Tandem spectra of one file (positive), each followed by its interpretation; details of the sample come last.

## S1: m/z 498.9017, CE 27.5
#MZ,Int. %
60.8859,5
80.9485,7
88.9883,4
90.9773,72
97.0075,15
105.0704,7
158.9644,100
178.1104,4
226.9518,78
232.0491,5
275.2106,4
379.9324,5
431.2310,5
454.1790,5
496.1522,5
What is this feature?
Reads as salt cluster ion (C7H3O10F6Na6+). Retention time: 328 s.

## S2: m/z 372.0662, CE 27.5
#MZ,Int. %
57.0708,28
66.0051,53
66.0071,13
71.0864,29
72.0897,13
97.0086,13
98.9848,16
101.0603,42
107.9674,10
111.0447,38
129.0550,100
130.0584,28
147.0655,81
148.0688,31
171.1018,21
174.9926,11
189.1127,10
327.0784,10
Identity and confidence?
Fragments with one fitting formula: 129.0550 C6H9O3+, 111.0447 C6H7O2+, 101.0603 C5H9O2+, 71.0864 C5H11+, 57.0708 C4H9+. The spectrum may be mixed. Retention time: 328 s.

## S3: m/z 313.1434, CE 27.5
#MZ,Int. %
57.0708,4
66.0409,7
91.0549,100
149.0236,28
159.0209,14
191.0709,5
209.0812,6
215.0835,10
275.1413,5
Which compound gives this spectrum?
[M+H]+ of C19H20O4; probably Benzyl butyl phthalate, CCCCOC(=O)c1ccccc1C(=O)OCc1ccccc1 or a near isomer. Likely class: Benzene and substituted derivatives. Retention time: 329 s.
Chance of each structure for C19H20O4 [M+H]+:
  Benzyl butyl phthalate, CCCCOC(=O)c1ccccc1C(=O)OCc1ccccc1 0.83
  other 0.17
Assigned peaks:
  57.0708 C4H9+
  91.0549 C7H7+
  149.0236 C8H5O3+ (C11H16O lost)
  191.0709 C11H11O3+ (C8H10O lost)
  209.0812 C11H13O4+ (C8H8 lost)

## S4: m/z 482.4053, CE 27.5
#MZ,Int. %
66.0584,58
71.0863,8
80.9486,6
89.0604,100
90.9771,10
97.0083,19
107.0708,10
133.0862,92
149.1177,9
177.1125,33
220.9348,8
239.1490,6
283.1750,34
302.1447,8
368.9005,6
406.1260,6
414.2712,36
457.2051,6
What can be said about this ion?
C25H56NO7+; most likely C25H52O7 as [M+NH4]+. No structure assigned. A better scan would help confirm this. Retention time: 330 s.
Chance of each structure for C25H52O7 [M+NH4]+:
  CCCCCCCCCCCCCOCCOCCOCCOCCOCCOCCO 0.21
  CCCCCCCCCCCC(C)OCCOCCOCCOCCOCCOCCO (in silico) 0.05
  other 0.74
Assigned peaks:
  71.0863 C5H11+
  107.0708 C4H11O3+
  149.1177 C7H17O3+
  239.1490 C10H23O6+

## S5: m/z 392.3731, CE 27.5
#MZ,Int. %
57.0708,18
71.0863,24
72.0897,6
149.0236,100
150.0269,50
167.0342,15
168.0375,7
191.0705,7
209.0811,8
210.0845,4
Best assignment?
Best ion formula, uncertain: C22H50NO4+. The spectrum may be mixed. Retention time: 330 s.

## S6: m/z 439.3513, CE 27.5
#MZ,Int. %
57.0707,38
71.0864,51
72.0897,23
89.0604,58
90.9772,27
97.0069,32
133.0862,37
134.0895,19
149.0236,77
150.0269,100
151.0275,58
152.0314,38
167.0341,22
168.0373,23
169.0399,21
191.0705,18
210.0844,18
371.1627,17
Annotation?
Best ion formula, uncertain: C25H47N2O4+. Another ion of the same compound would help confirm this. Retention time: 330 s.

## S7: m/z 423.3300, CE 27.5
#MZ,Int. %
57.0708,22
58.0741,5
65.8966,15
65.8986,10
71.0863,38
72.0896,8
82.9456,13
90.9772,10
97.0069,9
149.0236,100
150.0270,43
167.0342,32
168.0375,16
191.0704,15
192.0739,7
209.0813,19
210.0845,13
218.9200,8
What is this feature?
Ion formula C25H44NO4+; adduct and structure open. Likely class: Benzene and substituted derivatives. What was isolated is the M+1 isotope of that ion. Retention time: 331 s.

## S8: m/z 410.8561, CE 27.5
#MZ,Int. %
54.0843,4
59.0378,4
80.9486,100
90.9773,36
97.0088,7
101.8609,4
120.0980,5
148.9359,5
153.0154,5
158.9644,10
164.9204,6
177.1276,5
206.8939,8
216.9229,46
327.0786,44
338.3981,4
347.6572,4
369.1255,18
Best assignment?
Reads as salt cluster ion (C4H4O8Cl2Na7+). Retention time: 331 s.

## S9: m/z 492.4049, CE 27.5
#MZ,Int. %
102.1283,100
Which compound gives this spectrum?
Best ion formula, uncertain: C30H54NO4+. Retention time: 331 s.
Assigned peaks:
  102.1283 C6H16N+

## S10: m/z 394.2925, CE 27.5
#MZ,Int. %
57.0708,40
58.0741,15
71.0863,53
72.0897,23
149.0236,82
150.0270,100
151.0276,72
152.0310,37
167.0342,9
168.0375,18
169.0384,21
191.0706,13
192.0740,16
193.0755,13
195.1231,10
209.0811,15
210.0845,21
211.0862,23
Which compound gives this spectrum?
Fragments with one fitting formula: 71.0863 C5H11+, 57.0708 C4H9+. Retention time: 332 s.

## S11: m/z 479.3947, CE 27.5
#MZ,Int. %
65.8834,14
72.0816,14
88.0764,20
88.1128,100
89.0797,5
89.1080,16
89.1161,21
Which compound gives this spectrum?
Best ion formula, uncertain: C29H52NO4+. What was isolated is the M+1 isotope of that ion. Retention time: 333 s.

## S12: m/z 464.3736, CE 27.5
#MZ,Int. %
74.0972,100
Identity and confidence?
Best ion formula, uncertain: C28H50NO4+. Retention time: 334 s.
Assigned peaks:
  74.0972 C4H12N+

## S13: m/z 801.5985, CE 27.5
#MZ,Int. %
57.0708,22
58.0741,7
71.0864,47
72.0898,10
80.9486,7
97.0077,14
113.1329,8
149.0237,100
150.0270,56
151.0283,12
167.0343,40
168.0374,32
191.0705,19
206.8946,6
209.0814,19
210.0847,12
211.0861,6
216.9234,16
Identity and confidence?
Fragments with one fitting formula: 113.1329 C8H17+, 71.0864 C5H11+, 57.0708 C4H9+. Retention time: 335 s.

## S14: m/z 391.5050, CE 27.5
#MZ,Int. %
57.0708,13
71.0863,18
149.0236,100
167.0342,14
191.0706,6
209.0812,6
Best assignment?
Fragments with one fitting formula: 71.0863 C5H11+, 57.0708 C4H9+. The spectrum may be mixed. Retention time: 336 s.

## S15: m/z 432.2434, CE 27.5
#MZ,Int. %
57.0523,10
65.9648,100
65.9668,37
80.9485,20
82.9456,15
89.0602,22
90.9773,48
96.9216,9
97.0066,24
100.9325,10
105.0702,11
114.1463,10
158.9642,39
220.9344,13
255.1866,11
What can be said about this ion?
Fragments with one fitting formula: 105.0702 C8H9+, 89.0602 C4H9O2+. Retention time: 336 s.

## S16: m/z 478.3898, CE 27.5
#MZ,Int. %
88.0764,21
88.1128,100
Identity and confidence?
Best ion formula, uncertain: C29H52NO4+. A better scan would help confirm this. Retention time: 337 s.
Assigned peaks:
  88.0764 C4H10NO+
  88.1128 C5H14N+

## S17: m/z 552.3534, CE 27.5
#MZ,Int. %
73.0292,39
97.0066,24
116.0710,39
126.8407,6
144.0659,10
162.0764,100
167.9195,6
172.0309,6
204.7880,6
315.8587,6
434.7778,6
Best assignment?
C30H50NO8+; most likely C30H49NO8 as [M+H]+. No structure assigned. Likely class: Steroids and steroid derivatives. Retention time: 338 s.
Chance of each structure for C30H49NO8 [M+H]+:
  CC(CCC(=O)NC(CCCC(=O)O)C(=O)O)C1CCC2C3C(O)CC4CC(O)CCC4(C)C3CC(O)C12C (in silico) 0.07
  CC(CCC(=O)NC(CCCC(=O)O)C(=O)O)C1CCC2C3C(O)C(O)C4CC(O)CCC4(C)C3CCC12C (in silico) 0.04
  other 0.89
Assigned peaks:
  73.0292 C3H5O2+
  116.0710 C5H10NO2+
  144.0659 C6H10NO3+
  162.0764 C6H12NO4+

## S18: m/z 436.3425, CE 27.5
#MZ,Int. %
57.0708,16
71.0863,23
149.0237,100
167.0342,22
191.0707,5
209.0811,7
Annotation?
C26H46NO4+; most likely C26H42O4 as [M+NH4]+. No structure assigned. Likely class: Benzene and substituted derivatives. Retention time: 339 s.
Chance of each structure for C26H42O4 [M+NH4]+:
  Dinonyl phthalate, CCCCCCCCCOC(=O)c1ccccc1C(=O)OCCCCCCCCC 0.11
  Octyl decyl phthalate, CCCCCCCCCCOC(=O)c1ccccc1C(=O)OCCCCCCCC 0.05
  1-O-heptyl 2-O-undecyl benzene-1,2-dicarboxylate, CCCCCCCCCCCOC(=O)c1ccccc1C(=O)OCCCCCCC 0.04
  bis(2-ethylheptyl) benzene-1,2-dicarboxylate, CCCCCC(CC)COC(=O)c1ccccc1C(=O)OCC(CC)CCCCC 0.03
  other 0.77
Assigned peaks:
  57.0708 C4H9+
  71.0863 C5H11+
  149.0237 C8H5O3+
  167.0342 C8H7O4+
  191.0707 C11H11O3+
  209.0811 C11H13O4+

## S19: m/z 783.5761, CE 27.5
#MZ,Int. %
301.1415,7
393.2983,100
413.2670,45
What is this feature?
C46H80NaO8+; most likely C46H80O8 as [M+Na]+. No structure assigned. A better scan would help confirm this. Retention time: 340 s.
Assigned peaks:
  301.1415 C16H22NaO4+
  393.2983 C22H42NaO4+
  413.2670 C24H38NaO4+

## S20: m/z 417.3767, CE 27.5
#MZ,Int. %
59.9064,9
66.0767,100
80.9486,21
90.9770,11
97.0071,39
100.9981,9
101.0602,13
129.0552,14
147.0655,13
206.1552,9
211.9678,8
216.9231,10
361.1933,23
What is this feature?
Best ion formula, uncertain: C24H50NO4+. What was isolated is the M+1 isotope of that ion. Retention time: 341 s.

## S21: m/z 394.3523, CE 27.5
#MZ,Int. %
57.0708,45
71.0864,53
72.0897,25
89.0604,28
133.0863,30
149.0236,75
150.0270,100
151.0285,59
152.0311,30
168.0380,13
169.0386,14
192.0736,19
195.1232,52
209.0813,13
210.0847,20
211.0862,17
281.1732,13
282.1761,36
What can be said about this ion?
C21H48NO5+; most likely C21H44O5 as [M+NH4]+. No structure assigned. The spectrum may be mixed. Retention time: 341 s.

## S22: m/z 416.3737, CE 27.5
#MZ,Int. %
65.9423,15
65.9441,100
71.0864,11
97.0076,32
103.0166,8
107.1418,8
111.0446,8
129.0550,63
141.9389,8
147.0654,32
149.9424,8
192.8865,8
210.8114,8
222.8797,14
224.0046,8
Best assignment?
Best ion formula, uncertain: C24H50NO4+. A better scan would help confirm this. Some main peaks are unassigned, so the spectrum may be mixed. Retention time: 342 s.

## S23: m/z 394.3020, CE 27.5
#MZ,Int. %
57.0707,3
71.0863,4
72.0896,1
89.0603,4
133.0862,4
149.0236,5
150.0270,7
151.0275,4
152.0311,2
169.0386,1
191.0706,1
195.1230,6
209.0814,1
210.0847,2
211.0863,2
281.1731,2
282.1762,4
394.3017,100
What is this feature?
Ion formula C22H42NaO4+; adduct and structure open. What was isolated is the M+1 isotope of that ion. Retention time: 342 s.

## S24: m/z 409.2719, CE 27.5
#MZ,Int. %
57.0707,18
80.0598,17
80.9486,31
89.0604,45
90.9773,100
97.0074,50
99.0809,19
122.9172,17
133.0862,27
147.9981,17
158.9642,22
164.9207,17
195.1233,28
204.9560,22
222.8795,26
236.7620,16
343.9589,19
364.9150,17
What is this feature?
Ion formula C22H42KO4+; adduct and structure open. Another ion of the same compound would help confirm this. Some main peaks are unassigned, so the spectrum may be mixed. Retention time: 343 s.

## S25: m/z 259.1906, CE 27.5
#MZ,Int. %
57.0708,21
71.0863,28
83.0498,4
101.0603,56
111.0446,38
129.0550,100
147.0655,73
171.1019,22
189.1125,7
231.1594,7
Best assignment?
[M+H]+ of C14H26O4; probably Mono(2-ethylhexyl) adipate, CCCCC(CC)COC(=O)CCCCC(=O)O or a near isomer. Likely class: Fatty Acyls. Retention time: 343 s.
Chance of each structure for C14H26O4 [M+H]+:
  Mono(2-ethylhexyl) adipate, CCCCC(CC)COC(=O)CCCCC(=O)O 0.40
  Diisobutyl adipate, CC(C)COC(=O)CCCCC(=O)OCC(C)C 0.04
  other 0.56
Assigned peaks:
  57.0708 C4H9+
  71.0863 C5H11+ (C9H16O4 lost)
  83.0498 C5H7O+ (C9H20O3 lost)
  101.0603 C5H9O2+ (C9H18O2 lost)
  111.0446 C6H7O2+ (C8H20O2 lost)
  129.0550 C6H9O3+ (C8H18O lost)
  147.0655 C6H11O4+ (C8H16 lost)
  171.1019 C9H15O3+ (C5H12O lost)
  189.1125 C9H17O4+ (C5H10 lost)
  231.1594 C12H23O4+ (C2H4 lost)

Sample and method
Organism or sample type: Homo sapiens
Acquired on: Thermo Q Exactive Orbitrap
Study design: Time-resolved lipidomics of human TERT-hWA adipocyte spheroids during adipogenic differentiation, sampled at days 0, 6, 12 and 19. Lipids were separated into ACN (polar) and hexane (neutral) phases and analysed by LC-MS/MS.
This injection: strain: TERT-hWA; method: hexane phase; reversed phase C18; positive mode; extract: hexane phase; material: Adipocyte spheroids; treatment: adipogenic differentiation cocktail; time: day 12
Dataset: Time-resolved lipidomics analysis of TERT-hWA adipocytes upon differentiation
